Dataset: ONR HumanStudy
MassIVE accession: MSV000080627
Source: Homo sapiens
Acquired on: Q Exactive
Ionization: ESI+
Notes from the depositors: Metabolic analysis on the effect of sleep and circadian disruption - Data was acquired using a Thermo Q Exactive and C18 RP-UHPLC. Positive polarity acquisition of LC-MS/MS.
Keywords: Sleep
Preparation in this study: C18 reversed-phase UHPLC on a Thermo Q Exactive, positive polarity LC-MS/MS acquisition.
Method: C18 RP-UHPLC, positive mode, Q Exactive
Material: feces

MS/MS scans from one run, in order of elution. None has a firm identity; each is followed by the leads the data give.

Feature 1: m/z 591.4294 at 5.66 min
411.362 : 10000 = C29H47O+; 95.085 : 4922 = C7H11+; 81.070 : 4788 = C6H9+; 412.365 : 4045; 89.060 : 3381; 109.101 : 3091 = C8H13+; 107.086 : 2800 = C8H11+; 57.070 : 2671 = C4H9+
71.086 : 2664 = C5H11+; 121.102 : 2247; 149.098 : 2216; 85.102 : 2200 = C6H13+; 93.071 : 2174 = C7H9+; 125.097 : 2001; 69.071 : 1989 = C5H9+; 97.066 : 1777 = C6H9O+
109.066 : 1699 = C7H9O+; 97.102 : 1658 = C7H13+; 85.065 : 1637 = C5H9O+; 67.055 : 1632 = C5H7+; 83.086 : 1584 = C6H11+; 151.077 : 1552; 123.082 : 1521; 133.087 : 1350
99.044 : 1335 = C5H7O2+; 123.117 : 1251 = C9H15+; 165.091 : 1138 = C10H13O2+; 145.102 : 919 = C11H13+; 119.087 : 899 = C9H11+; 293.176 : 881 = C17H25O4+; 133.102 : 878 = C10H13+; 105.071 : 831 = C8H9+
95.050 : 828 = C6H7O+; 135.118 : 811; 135.082 : 797; 167.109 : 774
Interpretation: Ion C35H59O7+, likely [M+H]+ of C35H58O7; structure open. Confidence 0.74.
Ranked candidates for C35H58O7 [M+H]+: CCC(CCC(C)C1CCC2C3C(=O)C=C4CC(OC5OC(CO)C(O)C(O)C5O)CCC4(C)C3CCC12C)C(C)C 0.26; something else 0.74

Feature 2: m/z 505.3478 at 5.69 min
505.349 : 10000 = C28H50NaO6+ precursor; 233.114 : 539 = C12H18NaO3+; 249.113 : 510 = C14H17O4+; 95.086 : 467 = C7H11+; 81.070 : 458 = C6H9+; 109.101 : 392 = C8H13+; 57.070 : 385 = C4H9+; 213.112 : 372 = C11H17O4+
71.086 : 351 = C5H11+; 313.277 : 310; 121.102 : 306; 107.086 : 294 = C8H11+; 83.086 : 290 = C6H11+; 469.361 : 266; 321.244 : 242 = C20H33O3+; 93.071 : 233 = C7H9+
133.103 : 233; 95.050 : 230 = C6H7O+; 97.102 : 223 = C7H13+; 69.071 : 222 = C5H9+; 207.140 : 213 = C13H19O2+; 225.112 : 199 = C12H17O4+; 365.272 : 196 = C22H37O4+; 125.097 : 188
89.060 : 186; 67.055 : 182 = C5H7+; 111.081 : 179 = C7H11O+; 375.254 : 169; 125.060 : 169 = C7H9O2+; 195.102 : 160 = C11H15O3+; 123.117 : 151 = C9H15+; 123.081 : 114
119.086 : 113 = C9H11+; 109.065 : 112 = C7H9O+; 149.097 : 110; 55.055 : 109 = C4H7+
Interpretation: Ion C28H50NaO6+, likely [M+Na]+ of C28H50O6; structure open. Confidence 0.88.

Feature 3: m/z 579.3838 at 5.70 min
89.060 : 10000; 133.086 : 4521; 57.070 : 1954 = C4H9+; 71.086 : 1764 = C5H11+; 85.101 : 1488 = C6H13+; 177.112 : 1476; 87.044 : 1361 = C4H7O2+; 73.029 : 1010 = C3H5O2+
80.055 : 845; 447.347 : 785; 102.067 : 761; 73.065 : 740 = C4H9O+; 117.091 : 623 = C6H13O2+; 221.141 : 568; 90.064 : 493; 81.070 : 472 = C6H9+
83.086 : 455 = C6H11+; 95.085 : 441 = C7H11+; 124.081 : 434; 69.070 : 392; 97.101 : 392; 107.087 : 323; 151.077 : 320; 267.125 : 316
Interpretation: Ion C31H56NaO8+, likely [M+Na]+ of C31H56O8; structure open. A better scan would help confirm this. Confidence 0.78.

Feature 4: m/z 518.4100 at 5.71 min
227.128 : 10000 = C12H19O4+; 483.368 : 7119 = C28H51O6+ loss of H2O + NH3; 313.273 : 6055 = C19H37O3+; 245.138 : 4927 = C12H21O5+; 125.096 : 4470; 189.112 : 4285 = C9H17O4+; 97.101 : 3096 = C7H13+; 484.371 : 2457
57.070 : 1886 = C4H9+; 83.086 : 1637 = C6H11+; 71.086 : 1527 = C5H11+; 314.276 : 1490; 228.131 : 1398; 95.085 : 1344 = C7H11+; 81.070 : 1222 = C6H9+; 85.101 : 1170 = C6H13+
109.101 : 1128 = C8H13+; 171.102 : 980 = C9H15O3+; 246.142 : 880; 107.085 : 869 = C8H11+; 67.054 : 731 = C5H7+; 55.055 : 718 = C4H7+; 69.070 : 683 = C5H9+; 123.117 : 535 = C9H15+
190.115 : 508; 93.070 : 501 = C7H9+; 213.112 : 442 = C11H17O4+; 327.289 : 441 = C20H39O3+; 153.091 : 438 = C9H13O2+; 126.099 : 432; 231.123 : 425 = C11H19O5+; 57.034 : 419 = C3H5O+
135.081 : 414; 309.281 : 396; 111.081 : 384; 447.350 : 374
Interpretation: Best ion formula, uncertain: C28H56NO7+.

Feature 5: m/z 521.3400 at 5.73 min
123.042 : 10000 = C5H8NaO2+; 503.336 : 2642 = C28H48NaO6+ loss of H2O; 211.097 : 1609 = C11H15O4+; 57.071 : 1566 = C4H9+; 95.086 : 1359 = C7H11+; 504.346 : 1190; 223.098 : 1165 = C12H15O4+; 71.086 : 1071 = C5H11+
209.081 : 580 = C11H13O4+; 81.070 : 540 = C6H9+; 89.060 : 534; 133.102 : 481 = C10H13+; 365.270 : 470 = C22H37O4+; 177.130 : 447; 447.354 : 434; 85.102 : 423 = C6H13+
69.070 : 405 = C5H9+; 151.038 : 395; 83.086 : 389; 105.070 : 378; 125.097 : 377; 135.081 : 376; 99.045 : 374; 127.076 : 372
163.075 : 372; 93.071 : 370; 205.087 : 356; 159.118 : 348; 107.086 : 344; 127.113 : 337; 309.280 : 330; 109.102 : 320
313.276 : 319; 95.050 : 315; 149.134 : 315; 83.049 : 304
Interpretation: Ion C28H50NaO7+, likely [M+Na]+ of C28H50O7; structure open. A better scan would help confirm this. Confidence 0.71.

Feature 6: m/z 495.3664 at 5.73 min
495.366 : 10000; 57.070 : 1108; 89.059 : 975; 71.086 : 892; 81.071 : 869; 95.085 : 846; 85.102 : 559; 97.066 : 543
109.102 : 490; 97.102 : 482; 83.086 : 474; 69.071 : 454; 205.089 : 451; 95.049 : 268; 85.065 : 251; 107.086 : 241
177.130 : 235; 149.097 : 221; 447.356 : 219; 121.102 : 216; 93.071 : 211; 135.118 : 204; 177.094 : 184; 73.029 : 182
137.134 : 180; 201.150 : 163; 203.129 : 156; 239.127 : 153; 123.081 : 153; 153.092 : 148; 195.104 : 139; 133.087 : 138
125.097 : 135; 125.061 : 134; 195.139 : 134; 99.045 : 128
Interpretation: Small ions: 125.061 C7H9O2+, 109.102 C8H13+, 107.086 C8H11+, 97.102 C7H13+, 97.066 C6H9O+, 95.085 C7H11+, 93.071 C7H9+, 89.059 C4H9O2+, 85.102 C6H13+, 83.086 C6H11+, 81.071 C6H9+, 73.029 C3H5O2+, 71.086 C5H11+, 69.071 C5H9+, 57.070 C4H9+. Commonly read as 89.059 (polyethylene glycol unit), though other structures fit.

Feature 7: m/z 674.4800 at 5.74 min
227.127 : 10000 = C12H19O4+; 213.112 : 9307 = C11H17O4+; 83.086 : 6353 = C6H11+; 383.206 : 6348; 125.096 : 5869; 189.112 : 4797 = C9H17O4+; 175.096 : 4751 = C8H15O4+; 401.217 : 4709 = C20H33O8+
97.101 : 4702 = C7H13+; 111.080 : 4482 = C7H11O+; 483.367 : 2856 = C28H51O6+; 95.085 : 2703 = C7H11+; 469.352 : 2250 = C27H49O6+; 81.070 : 2197 = C6H9+; 57.070 : 2174 = C4H9+; 157.086 : 2047 = C8H13O3+
55.055 : 1985 = C4H7+; 639.449 : 1969 = C36H63O9+ loss of H2O + NH3; 71.086 : 1885 = C5H11+; 107.086 : 1786 = C8H11+; 109.101 : 1771 = C8H13+; 67.054 : 1715 = C5H7+; 69.070 : 1654 = C5H9+; 93.070 : 1510 = C7H9+
384.209 : 1493; 228.135 : 1422; 139.075 : 1311 = C8H11O2+; 171.102 : 1259 = C9H15O3+; 214.116 : 1237; 135.082 : 1165; 153.093 : 1125; 484.381 : 1114
313.278 : 1094; 402.228 : 1087; 245.141 : 909; 470.366 : 881
Interpretation: Best ion formula, uncertain: C36H68NO10+.

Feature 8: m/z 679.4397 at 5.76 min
679.443 : 10000 = C36H64NaO10+ precursor; 211.097 : 1646 = C11H15O4+; 83.086 : 1620 = C6H11+; 149.098 : 1522; 197.082 : 1367 = C10H13O4+; 107.086 : 1327 = C8H11+; 95.086 : 1219 = C7H11+; 81.070 : 1155 = C6H9+
491.337 : 945; 125.097 : 661; 99.045 : 603 = C5H7O2+; 111.081 : 580 = C7H11O+; 119.087 : 553 = C9H11+; 93.070 : 547 = C7H9+; 423.203 : 530; 89.060 : 525
95.050 : 521 = C6H7O+; 57.071 : 515 = C4H9+; 133.103 : 497 = C10H13+; 71.086 : 492 = C5H11+; 109.102 : 490 = C8H13+; 97.065 : 483 = C6H9O+; 97.102 : 471 = C7H13+; 495.275 : 440
447.354 : 432; 213.113 : 424 = C11H17O4+; 59.061 : 400; 87.044 : 383 = C4H7O2+; 165.092 : 380 = C10H13O2+; 85.101 : 374 = C6H13+; 145.103 : 367; 309.170 : 359
69.070 : 338 = C5H9+; 448.355 : 311; 105.070 : 310 = C8H9+; 249.112 : 308 = C14H17O4+
Interpretation: Best ion formula, uncertain: C36H64NaO10+.

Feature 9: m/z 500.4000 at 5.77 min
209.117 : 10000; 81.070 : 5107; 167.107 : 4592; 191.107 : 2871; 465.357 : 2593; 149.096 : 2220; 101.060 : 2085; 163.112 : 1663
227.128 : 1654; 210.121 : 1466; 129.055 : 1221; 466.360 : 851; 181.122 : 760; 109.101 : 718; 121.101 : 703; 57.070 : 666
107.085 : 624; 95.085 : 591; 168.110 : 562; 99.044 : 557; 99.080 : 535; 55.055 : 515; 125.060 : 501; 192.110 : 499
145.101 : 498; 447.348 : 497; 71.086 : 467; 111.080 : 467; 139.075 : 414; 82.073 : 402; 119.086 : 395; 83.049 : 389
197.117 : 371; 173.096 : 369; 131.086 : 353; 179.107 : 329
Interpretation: Small ions: 109.101 C8H13+, 107.085 C8H11+, 95.085 C7H11+, 81.070 C6H9+, 57.070 C4H9+, 55.055 C4H7+.

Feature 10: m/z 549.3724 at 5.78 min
249.150 : 10000 = C15H21O3+; 69.045 : 7603; 265.109 : 7283 = C14H17O5+; 149.097 : 6817; 95.086 : 4033 = C7H11+; 71.086 : 4020 = C5H11+; 81.070 : 3905 = C6H9+; 163.075 : 3892 = C10H11O2+
57.071 : 3751 = C4H9+; 109.102 : 3417 = C8H13+; 491.338 : 3310; 97.102 : 2952 = C7H13+; 85.102 : 2937 = C6H13+; 293.177 : 2820 = C17H25O4+; 93.070 : 2811 = C7H9+; 69.071 : 2569 = C5H9+
107.086 : 2489 = C8H11+; 293.141 : 2407; 151.077 : 2372; 95.050 : 2347 = C6H7O+; 125.098 : 2260; 153.055 : 2178 = C8H9O3+; 89.060 : 2164; 111.082 : 2155
97.065 : 2104 = C6H9O+; 147.118 : 2092 = C11H15+; 209.120 : 2089; 460.520 : 2034; 73.029 : 1926 = C3H5O2+; 167.072 : 1926; 61.961 : 1457
Interpretation: Best ion formula, uncertain: C30H54NaO7+. This ion alone may not settle the call. Confidence 0.71.

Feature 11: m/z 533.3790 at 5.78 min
533.383 : 10000 = C30H54NaO6+ precursor; 249.109 : 1204 = C12H18NaO4+; 233.115 : 1063 = C12H18NaO3+; 89.060 : 747; 213.115 : 500; 133.088 : 488; 277.145 : 469 = C16H21O4+; 95.086 : 417 = C7H11+
57.071 : 403 = C4H9+; 231.126 : 397; 341.309 : 388; 195.104 : 341; 83.086 : 329 = C6H11+; 71.086 : 315 = C5H11+; 234.120 : 288; 97.065 : 285 = C6H9O+
81.070 : 192 = C6H9+; 175.098 : 174; 111.081 : 156 = C7H11O+; 125.097 : 139; 85.102 : 139 = C6H13+; 227.130 : 135; 109.102 : 134 = C8H13+; 214.117 : 130
135.082 : 125; 449.331 : 125; 189.114 : 124; 97.102 : 124 = C7H13+; 497.390 : 123; 111.118 : 120 = C8H15+; 250.116 : 114; 167.108 : 113 = C10H15O2+
95.050 : 109 = C6H7O+; 69.071 : 108 = C5H9+; 447.352 : 106; 109.065 : 106 = C7H9O+
Interpretation: Ion C30H54NaO6+, likely [M+Na]+ of C30H54O6; structure open. This ion alone may not settle the call. Confidence 0.77.

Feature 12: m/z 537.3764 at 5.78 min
537.376 : 10000 = C29H54NaO7+ precursor; 89.060 : 5752; 73.029 : 3960 = C3H5O2+; 133.086 : 2922; 71.086 : 2175 = C5H11+; 57.070 : 2065 = C4H9+; 85.101 : 1370 = C6H13+; 177.114 : 821
283.180 : 771; 282.283 : 701; 197.081 : 699 = C10H13O4+; 81.071 : 682 = C6H9+; 447.354 : 611; 493.420 : 579; 83.086 : 558 = C6H11+; 95.086 : 542 = C7H11+
109.102 : 447 = C8H13+; 73.065 : 313 = C4H9O+; 97.102 : 282 = C7H13+; 99.045 : 279 = C5H7O2+; 119.087 : 261 = C9H11+; 125.097 : 218; 69.071 : 217; 121.103 : 213
93.071 : 205; 109.066 : 204; 253.107 : 195; 448.353 : 185; 123.081 : 178
Interpretation: Best ion formula, uncertain: C29H54NaO7+.

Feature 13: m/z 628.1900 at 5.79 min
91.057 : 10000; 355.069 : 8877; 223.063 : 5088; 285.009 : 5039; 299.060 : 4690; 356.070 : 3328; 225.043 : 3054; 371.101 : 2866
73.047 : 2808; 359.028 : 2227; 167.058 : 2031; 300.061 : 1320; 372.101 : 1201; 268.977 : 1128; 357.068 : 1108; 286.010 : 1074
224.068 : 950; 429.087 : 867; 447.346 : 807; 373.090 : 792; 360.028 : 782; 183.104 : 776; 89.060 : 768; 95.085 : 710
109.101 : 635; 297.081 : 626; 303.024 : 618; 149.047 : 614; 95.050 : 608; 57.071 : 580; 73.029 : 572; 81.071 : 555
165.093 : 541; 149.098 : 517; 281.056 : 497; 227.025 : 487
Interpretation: Reads as siloxane background ion. Confidence 0.95.

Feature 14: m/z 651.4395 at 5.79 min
651.443 : 10000 = C35H64NaO9+ precursor; 95.086 : 1436 = C7H11+; 89.061 : 1047; 57.071 : 1027 = C4H9+; 395.212 : 930; 71.086 : 884 = C5H11+; 83.086 : 825 = C6H11+; 97.102 : 824 = C7H13+
125.097 : 823; 133.087 : 744; 339.181 : 679; 93.070 : 482 = C7H9+; 183.102 : 472 = C10H15O3+; 227.130 : 432 = C12H19O4+; 81.070 : 430 = C6H9+; 123.081 : 407
197.080 : 403 = C10H13O4+; 211.096 : 397 = C11H15O4+; 111.081 : 388 = C7H11O+; 85.102 : 386 = C6H13+; 149.097 : 356; 85.065 : 355 = C5H9O+; 107.087 : 348 = C8H11+; 125.060 : 344 = C7H9O2+
135.118 : 336 = C10H15+; 109.102 : 335 = C8H13+; 109.066 : 331 = C7H9O+; 153.092 : 320 = C9H13O2+; 121.102 : 304; 59.061 : 298; 451.339 : 283; 69.071 : 283 = C5H9+
55.055 : 278 = C4H7+; 167.109 : 276; 105.070 : 259 = C8H9+; 137.097 : 254 = C9H13O+
Interpretation: Best ion formula, uncertain: C35H64NaO9+.

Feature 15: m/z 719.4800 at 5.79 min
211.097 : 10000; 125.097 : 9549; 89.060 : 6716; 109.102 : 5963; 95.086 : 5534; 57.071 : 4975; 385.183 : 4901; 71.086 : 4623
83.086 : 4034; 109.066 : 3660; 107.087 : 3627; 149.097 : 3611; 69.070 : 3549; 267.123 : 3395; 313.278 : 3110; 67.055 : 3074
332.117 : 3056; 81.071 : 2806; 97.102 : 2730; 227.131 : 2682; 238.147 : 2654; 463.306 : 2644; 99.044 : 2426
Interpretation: Small ions: 109.102 C8H13+, 109.066 C7H9O+, 107.087 C8H11+, 97.102 C7H13+, 95.086 C7H11+, 89.060 C4H9O2+, 83.086 C6H11+, 81.071 C6H9+, 71.086 C5H11+, 69.070 C5H9+, 67.055 C5H7+, 57.071 C4H9+. Commonly read as 89.060 (polyethylene glycol unit), though other structures fit.
